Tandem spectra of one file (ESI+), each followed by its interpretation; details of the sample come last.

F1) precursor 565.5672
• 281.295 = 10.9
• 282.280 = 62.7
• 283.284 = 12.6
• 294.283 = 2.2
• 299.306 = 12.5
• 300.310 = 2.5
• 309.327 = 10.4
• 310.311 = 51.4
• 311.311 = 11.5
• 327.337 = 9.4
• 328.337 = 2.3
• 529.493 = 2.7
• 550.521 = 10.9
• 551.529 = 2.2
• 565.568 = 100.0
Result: Likely N-[2-(hexadecanoylamino)ethyl]octadecanamide, CCCCCCCCCCCCCCCCCC(=O)NCCNC(=O)CCCCCCCCCCCCCCC or a close isomer (C36H72N2O2, [M+H]+). Retention 553 s.
Assigned peaks: 565.568 = C36H73N2O2+ precursor | 327.337 = C20H43N2O+ | 310.311 = C20H40NO+ | 309.327 = C20H41N2+ | 299.306 = C18H39N2O+ | 282.280 = C18H36NO+ | 281.295 = C18H37N2+
Candidates for C36H72N2O2 [M+H]+, with the chance of each: N-[2-(hexadecanoylamino)ethyl]octadecanamide, CCCCCCCCCCCCCCCCCC(=O)NCCNC(=O)CCCCCCCCCCCCCCC 0.72 | not listed 0.28

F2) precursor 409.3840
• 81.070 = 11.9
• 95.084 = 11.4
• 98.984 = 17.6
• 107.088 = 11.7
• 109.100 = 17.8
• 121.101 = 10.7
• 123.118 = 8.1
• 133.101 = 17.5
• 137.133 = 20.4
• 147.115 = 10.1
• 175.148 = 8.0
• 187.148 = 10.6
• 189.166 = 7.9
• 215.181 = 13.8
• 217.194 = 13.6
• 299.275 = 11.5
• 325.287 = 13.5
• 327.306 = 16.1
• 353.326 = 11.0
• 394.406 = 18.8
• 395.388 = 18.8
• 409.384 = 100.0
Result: Tentative composition C30H49+. Retention 554 s.

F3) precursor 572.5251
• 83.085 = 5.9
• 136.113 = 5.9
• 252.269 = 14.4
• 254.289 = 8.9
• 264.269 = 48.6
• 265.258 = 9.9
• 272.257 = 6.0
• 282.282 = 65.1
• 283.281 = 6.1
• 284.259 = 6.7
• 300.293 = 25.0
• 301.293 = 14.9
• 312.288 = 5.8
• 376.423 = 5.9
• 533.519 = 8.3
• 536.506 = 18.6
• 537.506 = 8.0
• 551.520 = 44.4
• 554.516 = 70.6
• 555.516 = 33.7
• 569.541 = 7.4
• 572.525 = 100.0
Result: The ion is C34H70NO5+. This scan alone may not settle the call. Retention 555 s.

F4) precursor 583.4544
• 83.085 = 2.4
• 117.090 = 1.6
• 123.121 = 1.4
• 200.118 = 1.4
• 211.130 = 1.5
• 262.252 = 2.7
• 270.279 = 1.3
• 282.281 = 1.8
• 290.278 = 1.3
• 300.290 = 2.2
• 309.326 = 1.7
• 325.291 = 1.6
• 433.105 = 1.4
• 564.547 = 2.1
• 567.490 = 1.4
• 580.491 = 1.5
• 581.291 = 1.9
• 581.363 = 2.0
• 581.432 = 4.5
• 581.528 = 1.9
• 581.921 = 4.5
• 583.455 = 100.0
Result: By mass alone: 83.085 C6H11+. Retention 555 s.

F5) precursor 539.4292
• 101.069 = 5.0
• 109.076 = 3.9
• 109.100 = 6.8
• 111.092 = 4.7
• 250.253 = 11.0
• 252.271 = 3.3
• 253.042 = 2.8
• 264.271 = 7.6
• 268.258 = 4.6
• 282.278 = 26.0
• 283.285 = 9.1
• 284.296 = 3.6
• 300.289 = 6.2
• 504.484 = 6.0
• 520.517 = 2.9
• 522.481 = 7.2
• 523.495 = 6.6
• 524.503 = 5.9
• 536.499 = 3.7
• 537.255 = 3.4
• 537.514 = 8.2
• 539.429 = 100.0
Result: By mass alone: 109.076 C6H9N2+. Retention 556 s.

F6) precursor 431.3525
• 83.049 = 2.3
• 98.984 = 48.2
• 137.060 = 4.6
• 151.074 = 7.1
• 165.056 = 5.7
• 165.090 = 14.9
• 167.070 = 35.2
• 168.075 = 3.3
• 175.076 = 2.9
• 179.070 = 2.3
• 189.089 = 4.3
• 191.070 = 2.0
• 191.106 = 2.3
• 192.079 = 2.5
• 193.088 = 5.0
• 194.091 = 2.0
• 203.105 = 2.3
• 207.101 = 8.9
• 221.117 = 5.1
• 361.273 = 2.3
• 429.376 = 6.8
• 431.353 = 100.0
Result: Tentative composition C28H47O3+. This scan alone may not settle the call. Retention 557 s.

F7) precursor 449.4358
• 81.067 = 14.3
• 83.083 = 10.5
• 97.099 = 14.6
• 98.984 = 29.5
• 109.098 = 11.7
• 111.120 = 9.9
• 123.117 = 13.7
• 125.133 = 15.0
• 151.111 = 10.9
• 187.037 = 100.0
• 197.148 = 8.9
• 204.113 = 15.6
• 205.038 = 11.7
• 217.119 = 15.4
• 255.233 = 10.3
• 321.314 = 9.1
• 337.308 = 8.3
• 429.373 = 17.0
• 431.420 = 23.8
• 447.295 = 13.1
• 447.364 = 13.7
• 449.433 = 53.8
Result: By mass alone: 151.111 C10H15O+, 125.133 C9H17+, 123.117 C9H15+. Retention 557 s.

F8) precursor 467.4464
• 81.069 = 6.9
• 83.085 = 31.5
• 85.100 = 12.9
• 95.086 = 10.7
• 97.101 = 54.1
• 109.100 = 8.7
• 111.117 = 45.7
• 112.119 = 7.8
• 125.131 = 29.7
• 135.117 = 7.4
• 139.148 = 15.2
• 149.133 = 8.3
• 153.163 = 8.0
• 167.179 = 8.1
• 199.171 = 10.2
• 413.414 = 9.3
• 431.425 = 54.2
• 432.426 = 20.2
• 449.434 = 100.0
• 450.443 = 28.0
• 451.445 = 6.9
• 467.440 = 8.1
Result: Ion C30H59O3+, likely [M+H]+ of C30H58O3; structure open. Retention 558 s.
Assigned peaks: 467.440 = C30H59O3+ precursor | 449.434 = C30H57O2+ | 431.425 = C30H55O+ | 413.414 = C30H53+ | 167.179 = C12H23+ | 139.148 = C10H19+ | 135.117 = C10H15+ | 125.131 = C9H17+ | 111.117 = C8H15+ | 109.100 = C8H13+ | 97.101 = C7H13+ | 95.086 = C7H11+ | 85.100 = C6H13+ | 83.085 = C6H11+

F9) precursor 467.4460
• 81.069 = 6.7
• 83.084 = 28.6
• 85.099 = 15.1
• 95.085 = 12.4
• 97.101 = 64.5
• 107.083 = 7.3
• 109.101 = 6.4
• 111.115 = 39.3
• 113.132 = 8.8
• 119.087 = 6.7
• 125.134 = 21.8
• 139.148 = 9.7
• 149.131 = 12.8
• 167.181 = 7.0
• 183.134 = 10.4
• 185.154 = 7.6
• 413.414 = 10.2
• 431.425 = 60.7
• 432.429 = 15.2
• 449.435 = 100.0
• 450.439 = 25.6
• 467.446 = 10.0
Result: Ion C30H59O3+, likely [M+H]+ of C30H58O3; structure open. Retention 559 s.
Assigned peaks: 467.446 = C30H59O3+ precursor | 449.435 = C30H57O2+ | 431.425 = C30H55O+ | 413.414 = C30H53+ | 185.154 = C11H21O2+ | 139.148 = C10H19+ | 113.132 = C8H17+ | 109.101 = C8H13+ | 97.101 = C7H13+ | 95.085 = C7H11+ | 81.069 = C6H9+

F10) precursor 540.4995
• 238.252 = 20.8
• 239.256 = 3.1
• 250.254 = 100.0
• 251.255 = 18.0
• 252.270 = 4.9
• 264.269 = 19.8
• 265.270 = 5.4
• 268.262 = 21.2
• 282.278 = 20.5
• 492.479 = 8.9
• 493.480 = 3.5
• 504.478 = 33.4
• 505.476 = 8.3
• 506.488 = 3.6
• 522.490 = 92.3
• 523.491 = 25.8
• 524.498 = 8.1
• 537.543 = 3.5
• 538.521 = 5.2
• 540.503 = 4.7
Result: The ion is C33H66NO4+. This scan alone may not settle the call. Retention 559 s.

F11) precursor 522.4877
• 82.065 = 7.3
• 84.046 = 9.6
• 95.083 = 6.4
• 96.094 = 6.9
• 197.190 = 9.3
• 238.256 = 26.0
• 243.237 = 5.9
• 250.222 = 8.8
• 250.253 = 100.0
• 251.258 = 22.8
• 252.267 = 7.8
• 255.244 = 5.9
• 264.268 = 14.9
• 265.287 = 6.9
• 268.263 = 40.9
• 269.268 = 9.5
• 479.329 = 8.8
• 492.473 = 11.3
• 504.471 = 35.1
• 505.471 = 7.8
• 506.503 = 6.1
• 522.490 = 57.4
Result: Probably Cer 33:2;O2, C33H63NO3, as [M+H]+. Retention 559 s.
Assigned peaks: 522.490 = C33H64NO3+ precursor | 268.263 = C17H34NO+ | 264.268 = C18H34N+ | 250.253 = C17H32N+ | 197.190 = C13H25O+ | 82.065 = C5H8N+

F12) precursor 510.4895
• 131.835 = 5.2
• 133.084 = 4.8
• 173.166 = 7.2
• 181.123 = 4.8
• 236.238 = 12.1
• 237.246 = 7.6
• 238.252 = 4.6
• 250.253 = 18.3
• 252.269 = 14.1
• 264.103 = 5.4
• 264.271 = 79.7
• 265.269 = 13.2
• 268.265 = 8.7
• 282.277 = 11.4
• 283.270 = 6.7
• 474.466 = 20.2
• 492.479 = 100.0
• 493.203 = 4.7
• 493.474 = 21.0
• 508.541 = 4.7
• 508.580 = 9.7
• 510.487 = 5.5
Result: Probably Cer 32:1;O2, C32H63NO3, as [M+H]+. This scan alone may not settle the call. Retention 559 s.
Assigned peaks: 510.487 = C32H64NO3+ precursor | 492.479 = C32H62NO2+ | 474.466 = C32H60NO+ | 252.269 = C17H34N+ | 250.253 = C17H32N+ | 238.252 = C16H32N+

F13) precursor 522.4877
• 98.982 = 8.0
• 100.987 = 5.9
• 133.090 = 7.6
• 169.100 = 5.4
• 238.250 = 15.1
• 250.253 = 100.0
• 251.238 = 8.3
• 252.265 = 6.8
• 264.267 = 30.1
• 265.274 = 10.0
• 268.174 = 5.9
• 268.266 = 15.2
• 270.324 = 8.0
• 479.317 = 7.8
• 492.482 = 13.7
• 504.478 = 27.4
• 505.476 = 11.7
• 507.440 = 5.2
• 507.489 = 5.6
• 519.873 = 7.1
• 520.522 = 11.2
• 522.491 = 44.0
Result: Probably Cer 33:2;O2, C33H63NO3, as [M+H]+. Retention 560 s.
Assigned peaks: 522.491 = C33H64NO3+ precursor | 504.478 = C33H62NO2+ | 264.267 = C18H34N+ | 251.238 = C17H31O+ | 250.253 = C17H32N+

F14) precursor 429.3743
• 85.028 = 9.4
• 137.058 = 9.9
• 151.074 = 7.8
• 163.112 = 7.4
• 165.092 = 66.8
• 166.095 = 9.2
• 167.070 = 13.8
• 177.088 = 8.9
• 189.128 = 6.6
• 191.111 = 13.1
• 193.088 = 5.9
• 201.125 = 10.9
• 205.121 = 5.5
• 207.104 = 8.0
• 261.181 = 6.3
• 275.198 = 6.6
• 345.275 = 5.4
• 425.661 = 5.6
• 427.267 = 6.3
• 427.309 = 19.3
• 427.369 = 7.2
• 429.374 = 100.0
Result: The ion is C29H49O2+. This scan alone may not settle the call. Retention 561 s.

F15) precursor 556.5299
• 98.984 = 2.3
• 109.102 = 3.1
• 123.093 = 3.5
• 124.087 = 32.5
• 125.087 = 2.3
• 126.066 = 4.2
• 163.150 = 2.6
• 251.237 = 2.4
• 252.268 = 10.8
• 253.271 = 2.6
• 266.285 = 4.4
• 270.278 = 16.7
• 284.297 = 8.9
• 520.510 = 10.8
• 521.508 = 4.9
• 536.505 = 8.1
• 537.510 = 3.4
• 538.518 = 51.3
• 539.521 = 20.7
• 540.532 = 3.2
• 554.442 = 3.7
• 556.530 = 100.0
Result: Ion C34H70NO4+, likely [M+H]+ of C34H69NO4; structure open. Retention 561 s.

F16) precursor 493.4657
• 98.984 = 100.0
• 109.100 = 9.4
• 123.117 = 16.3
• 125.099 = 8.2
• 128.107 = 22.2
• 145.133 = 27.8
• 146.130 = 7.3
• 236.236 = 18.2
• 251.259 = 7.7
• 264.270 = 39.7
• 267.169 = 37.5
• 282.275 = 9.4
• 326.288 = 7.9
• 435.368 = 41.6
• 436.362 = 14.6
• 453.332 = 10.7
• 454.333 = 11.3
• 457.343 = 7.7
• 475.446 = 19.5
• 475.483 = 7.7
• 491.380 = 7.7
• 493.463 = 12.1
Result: By mass alone: 128.107 C7H14NO+, 123.117 C9H15+, 109.100 C8H13+. Retention 562 s.

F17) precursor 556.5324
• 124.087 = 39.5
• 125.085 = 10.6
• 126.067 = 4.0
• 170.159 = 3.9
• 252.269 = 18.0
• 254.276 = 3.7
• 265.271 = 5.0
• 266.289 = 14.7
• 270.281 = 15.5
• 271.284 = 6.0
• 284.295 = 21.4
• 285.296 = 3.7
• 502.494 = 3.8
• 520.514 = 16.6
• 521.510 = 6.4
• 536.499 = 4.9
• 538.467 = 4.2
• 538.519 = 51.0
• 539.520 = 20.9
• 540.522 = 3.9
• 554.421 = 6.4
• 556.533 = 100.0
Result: Mass differences fit H2O to 538.519. By mass alone: 124.087 C6H10N3+. Retention 562 s.

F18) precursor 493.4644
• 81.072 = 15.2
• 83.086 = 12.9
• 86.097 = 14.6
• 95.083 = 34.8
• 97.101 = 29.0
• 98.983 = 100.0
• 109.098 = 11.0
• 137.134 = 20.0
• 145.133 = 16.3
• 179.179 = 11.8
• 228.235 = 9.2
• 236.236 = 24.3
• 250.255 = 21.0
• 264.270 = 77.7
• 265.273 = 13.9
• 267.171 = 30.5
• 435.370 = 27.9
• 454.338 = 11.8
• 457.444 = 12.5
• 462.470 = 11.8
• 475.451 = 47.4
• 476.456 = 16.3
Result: Mass differences fit 2 H2O to 457.444. By mass alone: 145.133 C7H17N2O+, 97.101 C7H13+, 83.086 C6H11+. Retention 562 s.

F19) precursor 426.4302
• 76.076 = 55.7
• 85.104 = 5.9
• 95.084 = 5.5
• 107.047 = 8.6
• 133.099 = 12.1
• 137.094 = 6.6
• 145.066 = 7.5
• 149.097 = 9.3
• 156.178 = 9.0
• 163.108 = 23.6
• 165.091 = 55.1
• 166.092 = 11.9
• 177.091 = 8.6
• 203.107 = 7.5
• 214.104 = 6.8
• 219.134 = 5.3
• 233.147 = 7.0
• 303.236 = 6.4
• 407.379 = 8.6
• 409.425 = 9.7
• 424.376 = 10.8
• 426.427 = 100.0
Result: By mass alone: 165.091 C10H13O2+, 76.076 C3H10NO+. Retention 562 s.

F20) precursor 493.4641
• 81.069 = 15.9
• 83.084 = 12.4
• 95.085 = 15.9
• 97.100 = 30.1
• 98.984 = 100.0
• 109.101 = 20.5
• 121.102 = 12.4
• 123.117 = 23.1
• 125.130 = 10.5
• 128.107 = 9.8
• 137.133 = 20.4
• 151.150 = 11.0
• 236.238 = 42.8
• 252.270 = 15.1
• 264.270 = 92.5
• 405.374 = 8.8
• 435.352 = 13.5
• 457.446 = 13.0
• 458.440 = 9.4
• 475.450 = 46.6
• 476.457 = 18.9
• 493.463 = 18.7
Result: By mass alone: 137.133 C10H17+, 128.107 C7H14NO+, 123.117 C9H15+, 121.102 C9H13+, 109.101 C8H13+, 95.085 C7H11+, 81.069 C6H9+. Retention 563 s.

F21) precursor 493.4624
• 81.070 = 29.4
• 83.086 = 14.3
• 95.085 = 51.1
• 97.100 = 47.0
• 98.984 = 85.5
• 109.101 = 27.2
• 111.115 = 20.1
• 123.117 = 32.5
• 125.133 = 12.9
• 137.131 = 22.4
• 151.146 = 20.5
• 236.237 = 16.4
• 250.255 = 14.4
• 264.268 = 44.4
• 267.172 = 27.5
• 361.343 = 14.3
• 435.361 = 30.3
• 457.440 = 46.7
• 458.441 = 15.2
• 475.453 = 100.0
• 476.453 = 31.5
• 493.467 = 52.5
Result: Mass differences fit 2 H2O to 457.440. By mass alone: 125.133 C9H17+, 123.117 C9H15+, 109.101 C8H13+, 95.085 C7H11+, 83.086 C6H11+, 81.070 C6H9+. Retention 564 s.

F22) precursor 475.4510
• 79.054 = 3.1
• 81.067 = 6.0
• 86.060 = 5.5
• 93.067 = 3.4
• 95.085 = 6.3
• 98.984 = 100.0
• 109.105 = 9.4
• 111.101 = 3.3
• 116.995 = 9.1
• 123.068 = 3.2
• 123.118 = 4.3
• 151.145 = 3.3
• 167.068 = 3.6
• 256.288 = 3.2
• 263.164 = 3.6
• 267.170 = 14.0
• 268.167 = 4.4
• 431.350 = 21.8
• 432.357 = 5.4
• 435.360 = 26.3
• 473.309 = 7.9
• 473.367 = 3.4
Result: By mass alone: 95.085 C7H11+, 86.060 C4H8NO+. Retention 564 s.

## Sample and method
Source: Homo sapiens
MS platform: maXis impact HD
Extract: 90% ethanol-water
Material: stool (fecal swab)
Method: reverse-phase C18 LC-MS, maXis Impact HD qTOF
Project: American Gut Phase 1 - Metabolomics
